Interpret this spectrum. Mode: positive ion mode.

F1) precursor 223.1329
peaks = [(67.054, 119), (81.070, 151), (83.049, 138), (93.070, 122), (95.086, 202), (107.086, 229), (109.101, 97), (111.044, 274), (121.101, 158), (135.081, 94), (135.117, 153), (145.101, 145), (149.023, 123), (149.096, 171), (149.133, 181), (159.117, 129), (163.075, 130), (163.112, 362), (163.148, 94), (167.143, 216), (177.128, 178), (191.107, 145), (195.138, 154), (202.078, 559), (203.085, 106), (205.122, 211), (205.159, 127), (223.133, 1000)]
Losses from the precursor: H2O to 205.122, CH2O2 to 177.128, C2H4O2 to 163.112, C2H2O3 to 149.133. Assigned ions: 205.122 C13H17O2+, 167.143 C11H19O+, 163.112 C11H15O+, 111.044 C6H7O2+, 107.086 C8H11+, 95.086 C7H11+. Composition C13H19O3+; not identified further. tR 7.8 min.

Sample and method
Listed for the study as a whole: Synechococcus, environmental samples
Mass spectrometer: Orbitrap Exploris 480
Material: marine DOM extract only
Method: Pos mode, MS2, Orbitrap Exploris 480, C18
Project: DOM Interlab Ring Trial LCMS - Lab 26
MassIVE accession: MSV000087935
